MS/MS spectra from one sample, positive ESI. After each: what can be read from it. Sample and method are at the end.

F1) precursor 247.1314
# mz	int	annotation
70.067	2
79.055	5	C6H7+
84.080	3
109.053	3
134.047	25	C5H4N5+
135.031	7	C5H3N4O+
151.073	100
152.058	22	C5H6N5O+ loss of C6H9N
247.130	5	C11H15N6O+ precursor
What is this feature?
[M+H]+ of C11H14N6O; best candidate, uncertain: Nc1nc(N)c2ncn(C3C=CC(CO)C3)c2n1. Elutes at 0.8 min.
Chance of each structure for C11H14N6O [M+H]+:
- 61% Nc1nc(N)c2ncn(C3C=CC(CO)C3)c2n1
- 5% C=C1C(CO)C1Cn1cnc2c(N)nc(N)nc21
- 3% cyclopent-2-en-1-yl-(2,6-diaminopurin-9-yl)methanol, Nc1nc(N)c2ncn(C(O)C3C=CCC3)c2n1
- 31% not listed

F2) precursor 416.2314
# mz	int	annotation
84.047	5
84.082	8	C5H10N+
86.098	6	C5H12N+
87.055	5	C3H7N2O+
110.072	7	C5H8N3+
120.082	12	C8H10N+
122.072	61	C6H8N3+
123.076	7
129.065	5
129.103	16	C6H13N2O+
130.064	5	C9H8N+
130.089	5
136.074	8
147.075	10
148.088	5	C8H10N3+
150.104	8	C8H12N3+
159.093	6	C10H11N2+
171.112	4
181.107	5
185.105	5	C7H13N4O2+
189.088	5	C7H13N2O4+
198.075	6
215.140	12	C10H19N2O3+
223.106	6
249.087	10	C12H13N2O4+
295.165	12	C15H23N2O4+
296.160	6	C14H22N3O4+
356.164	5	C19H22N3O4+ loss of C2H8N2
416.229	100	C21H30N5O4+ precursor
Best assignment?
Best ion formula, uncertain: C21H30N5O4+. Elutes at 2.5 min.

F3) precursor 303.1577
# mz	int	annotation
84.081	6	C5H10N+
96.081	2	C6H10N+
129.073	2
129.105	3
132.065	2
138.042	2
174.074	2
181.047	2
185.080	2
191.105	16	C8H11N6+
192.107	4
226.092	2
240.127	3	C13H14N5+ loss of CH5NO2
255.137	8	C13H15N6+ loss of CH4O2
256.133	2
267.134	9
303.157	100	C14H19N6O2+ precursor
Annotation?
[M+H]+ of C14H18N6O2; best candidate, uncertain: Nc1nc(NC2CC2)c2ncn(C=C3CC3(CO)CO)c2n1. A better scan would help confirm this. Elutes at 0.7 min.
Chance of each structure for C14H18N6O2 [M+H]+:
- 52% Nc1nc(NC2CC2)c2ncn(C=C3CC3(CO)CO)c2n1
- 4% Nc1nc(NC2CC2)c2ncn(C3C=CC(CO)C3O)c2n1
- 44% not listed

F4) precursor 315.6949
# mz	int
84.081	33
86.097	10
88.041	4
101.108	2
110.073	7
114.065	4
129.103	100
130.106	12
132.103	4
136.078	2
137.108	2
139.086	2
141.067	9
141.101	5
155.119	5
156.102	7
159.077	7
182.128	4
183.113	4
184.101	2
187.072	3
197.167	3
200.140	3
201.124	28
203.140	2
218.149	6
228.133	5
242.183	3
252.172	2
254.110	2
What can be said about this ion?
By mass alone: 86.097 C5H12N+, 84.081 C5H10N+. Often a marker: 84.081 (lysine or pipecolate immonium); isomers are possible. No confident formula. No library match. Elutes at 2.7 min.

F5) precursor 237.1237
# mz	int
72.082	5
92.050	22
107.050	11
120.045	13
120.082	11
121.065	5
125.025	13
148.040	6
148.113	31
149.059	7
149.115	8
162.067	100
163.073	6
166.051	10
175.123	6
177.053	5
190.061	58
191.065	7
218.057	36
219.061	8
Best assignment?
Best ion formula, uncertain: C12H17N2O3+. A better scan would help confirm this. Elutes at 0.7 min.

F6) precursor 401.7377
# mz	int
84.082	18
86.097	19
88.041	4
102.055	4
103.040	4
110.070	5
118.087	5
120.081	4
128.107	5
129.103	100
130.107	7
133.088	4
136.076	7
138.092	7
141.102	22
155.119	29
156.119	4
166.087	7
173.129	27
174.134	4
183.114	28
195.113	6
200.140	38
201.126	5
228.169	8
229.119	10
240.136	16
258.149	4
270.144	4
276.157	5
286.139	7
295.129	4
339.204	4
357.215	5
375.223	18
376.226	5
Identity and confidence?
By mass alone: 86.097 C5H12N+, 84.082 C5H10N+. Often a marker: 86.097 (leucine or isoleucine immonium), 84.082 (lysine or pipecolate immonium); isomers are possible. No confident formula. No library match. Elutes at 2.8 min.

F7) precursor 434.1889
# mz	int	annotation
110.099	4
127.087	26	C6H11N2O+
129.101	7
129.138	6	C7H17N2+
151.088	9	C8H11N2O+
159.062	5
168.112	4
169.097	54	C8H13N2O2+
170.101	5
171.101	4
183.115	10	C9H15N2O2+
201.070	44
202.075	5
215.083	5
218.095	5	C8H16N3O2S+
222.166	5	C9H24N3OS+
223.105	4	C7H19N4S2+
227.162	5
235.057	14
240.169	8	C7H22N5O4+
246.132	5	C15H20NS+
254.175	5
257.196	8
264.119	4
272.142	14
289.170	14
290.177	4
304.116	6	C12H22N3O2S2+
306.129	12	C15H20N3O2S+
323.160	25	C12H27N4O2S2+
347.161	8	C14H27N4O2S2+ loss of C3H5NO2
374.167	13	C15H28N5O2S2+ loss of C2H4O2
392.180	21	C15H30N5O3S2+ loss of C2H2O
416.176	11
417.168	9
434.190	100	C17H32N5O4S2+ precursor
Best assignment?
C17H32N5O4S2+; most likely C17H31N5O4S2 as [M+H]+. No structure assigned. A better scan would help confirm this. Elutes at 0.4 min.

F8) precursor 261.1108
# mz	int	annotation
70.065	4	C4H8N+
84.083	5
86.096	3
109.054	3
115.086	3
116.070	4
120.082	5	C8H10N+
129.102	5
130.089	4
134.047	26	C5H4N5+
151.073	100
152.062	11
158.093	8
215.101	4
229.051	8
Best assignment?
C11H13N6O2+; most likely C11H12N6O2 as [M+H]+. No structure assigned. Elutes at 0.9 min.
Chance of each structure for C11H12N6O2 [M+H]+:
- 19% Nc1nc(N)c2ncn(C3C=CC(C(=O)O)C3)c2n1 (in silico)
- 81% not listed

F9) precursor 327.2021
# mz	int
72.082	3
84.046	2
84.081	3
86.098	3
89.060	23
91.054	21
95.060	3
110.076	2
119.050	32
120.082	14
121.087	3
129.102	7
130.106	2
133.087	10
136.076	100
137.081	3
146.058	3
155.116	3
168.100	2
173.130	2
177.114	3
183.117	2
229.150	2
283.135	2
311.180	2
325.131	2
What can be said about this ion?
By mass alone: 120.082 C8H10N+, 89.060 C4H9O2+. Often a marker: 89.060 (polyethylene glycol unit); isomers are possible. No confident formula. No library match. Elutes at 2.6 min.

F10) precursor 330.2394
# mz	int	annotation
70.065	6	C4H8N+
72.081	16	C4H10N+
73.083	5
84.082	44	C5H10N+
86.097	100	C5H12N+
101.105	5
102.056	12	C4H8NO2+
112.089	7
115.086	5	C5H11N2O+
118.088	5	C5H12NO2+
119.052	4
120.080	15	C8H10N+
129.103	69	C6H13N2O+
130.105	13
136.076	13	C8H10NO+
139.091	7
149.060	4	C9H9O2+
151.123	4
158.094	4	C6H12N3O2+
166.088	4	C9H12NO2+
181.098	6	C9H13N2O2+
183.113	8	C9H15N2O2+
185.165	32	C10H21N2O+
188.144	4	C13H18N+
197.161	5
199.141	4
200.140	6	C9H18N3O2+
201.125	8	C9H17N2O3+
215.123	4
217.156	6	C10H21N2O3+
224.176	8	C12H22N3O+
231.170	9	C11H23N2O3+ loss of C5H9NO
270.189	5
What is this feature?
C16H32N3O4+; most likely C16H31N3O4 as [M+H]+. No structure assigned. Elutes at 2.7 min.
Chance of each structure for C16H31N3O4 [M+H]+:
- 10% Leu-Val-Val, CC(C)CC(N)C(=O)NC(C(=O)NC(C(=O)O)C(C)C)C(C)C
- 10% Ile-Val-Val, CCC(C)C(N)C(=O)NC(C(=O)NC(C(=O)O)C(C)C)C(C)C
- 6% Val-Ile-Val, CCC(C)C(NC(=O)C(N)C(C)C)C(=O)NC(C(=O)O)C(C)C
- 5% Val-Leu-Val, CC(C)CC(NC(=O)C(N)C(C)C)C(=O)NC(C(=O)O)C(C)C
- 69% not listed

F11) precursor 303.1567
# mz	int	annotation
72.082	4
84.083	3
86.097	4
120.082	3
129.103	6	C6H13N2O+
132.102	5	C6H14NO2+
134.045	5
136.077	3
143.117	6
144.121	3
151.073	73
152.074	7
189.089	100	C8H9N6+
190.090	12
195.092	7
196.092	3
207.099	13	C8H11N6O+ loss of C6H8O
208.097	3
247.132	11	C11H15N6O+ loss of C3H4O
285.128	4
Annotation?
C14H19N6O2+; most likely C14H18N6O2 as [M+H]+. No structure assigned. Class: Nucleoside and nucleotide analogues. Elutes at 2.2 min.

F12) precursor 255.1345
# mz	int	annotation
70.067	4
82.066	6	C5H8N+
84.081	10	C5H10N+
91.054	4	C7H7+
110.072	8
120.080	19	C8H10N+
129.101	9	C6H13N2O+
131.085	4
132.076	5
133.090	11
134.094	9
135.065	5	C5H11O4+
147.099	5
148.088	4
148.113	100	C10H14N+
149.115	6
155.069	4
158.099	7
163.122	5	C10H15N2+ loss of C2H4O4
175.123	27	C11H15N2+ loss of CH4O4
176.106	5
194.087	4
212.105	6
What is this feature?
C12H19N2O4+; most likely C12H18N2O4 as [M+H]+. No structure assigned. Elutes at 0.7 min.
Chance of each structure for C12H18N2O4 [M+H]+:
- 30% pyrraline, NC(CCCCn1c(C=O)ccc1CO)C(=O)O
- 70% not listed

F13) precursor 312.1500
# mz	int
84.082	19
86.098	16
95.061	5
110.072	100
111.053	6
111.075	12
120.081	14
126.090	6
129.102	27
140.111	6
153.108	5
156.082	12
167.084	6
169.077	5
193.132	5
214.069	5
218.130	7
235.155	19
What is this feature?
By mass alone: 156.082 C11H10N+, 95.061 C5H7N2+, 86.098 C5H12N+, 84.082 C5H10N+. Often a marker: 86.098 (leucine or isoleucine immonium), 84.082 (lysine or pipecolate immonium); isomers are possible. No confident formula. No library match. Elutes at 2.8 min.

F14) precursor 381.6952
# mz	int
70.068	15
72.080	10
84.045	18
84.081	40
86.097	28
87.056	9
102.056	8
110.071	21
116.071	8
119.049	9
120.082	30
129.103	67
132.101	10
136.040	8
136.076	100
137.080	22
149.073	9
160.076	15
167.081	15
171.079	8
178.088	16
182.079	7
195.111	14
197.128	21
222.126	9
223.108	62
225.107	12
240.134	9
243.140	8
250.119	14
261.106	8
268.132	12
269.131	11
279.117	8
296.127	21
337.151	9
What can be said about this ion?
By mass alone: 120.082 C8H10N+, 116.071 C5H10NO2+, 102.056 C4H8NO2+, 87.056 C3H7N2O+, 86.097 C5H12N+, 84.081 C5H10N+, 84.045 C4H6NO+, 72.080 C4H10N+. Often a marker: 120.082 (phenylalanine immonium), 86.097 (leucine or isoleucine immonium), 84.081 (lysine or pipecolate immonium); isomers are possible. No confident formula. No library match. Elutes at 2.7 min.

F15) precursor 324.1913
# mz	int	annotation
83.086	2
84.080	4
86.096	5	C5H12N+
110.071	3
112.085	2
120.080	4	C8H10N+
121.078	3
126.091	9	C7H12NO+
129.104	3
135.091	6	C8H11N2+
136.062	11	C4H10NO4+
138.091	2
163.087	66	C9H11N2O+
164.092	9
181.098	100	C9H13N2O2+
182.103	8
202.108	6	C9H16NO4+
262.130	3
280.139	4
322.149	3
Which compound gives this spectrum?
Best ion formula, uncertain: C16H26N3O4+. A better scan would help confirm this. Elutes at 2.7 min.

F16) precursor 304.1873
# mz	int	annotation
84.083	16	C5H10N+
86.098	100	C5H12N+
102.057	16
130.048	16
132.063	14
136.074	22
142.124	22	C8H16NO+
157.132	47
162.077	18	C6H12NO4+
187.145	66	C9H19N2O2+
188.147	13
191.103	55	C7H15N2O4+
203.111	13
210.081	17
215.139	15	C10H19N2O3+ loss of C3H7NO2
240.128	14
241.064	33
255.136	24	C12H19N2O4+ loss of CH7NO
267.135	31
Which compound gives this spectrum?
[M+H]+ of C13H25N3O5; a weak lead is Ser-Val-Val, CC(C)C(NC(=O)C(NC(=O)C(N)CO)C(C)C)C(=O)O or something close to it. A better scan would help confirm this. Elutes at 0.6 min.
Chance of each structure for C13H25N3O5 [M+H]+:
- 57% Ser-Val-Val, CC(C)C(NC(=O)C(NC(=O)C(N)CO)C(C)C)C(=O)O
- 43% not listed

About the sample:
Organism or sample type: Homo sapiens
Instrument: maXis
Preparation in this study: Feces extracted in 50% MeOH with sulfamethazine, diluted 10x, C18 reversed-phase UHPLC on a Bruker maXis Impact QTOF.
Clinical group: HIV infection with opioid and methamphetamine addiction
Material: feces
Treatment: with buffer
Method: C18 RP-UHPLC, Bruker maXis Impact
Extract: 50% methanol
Project: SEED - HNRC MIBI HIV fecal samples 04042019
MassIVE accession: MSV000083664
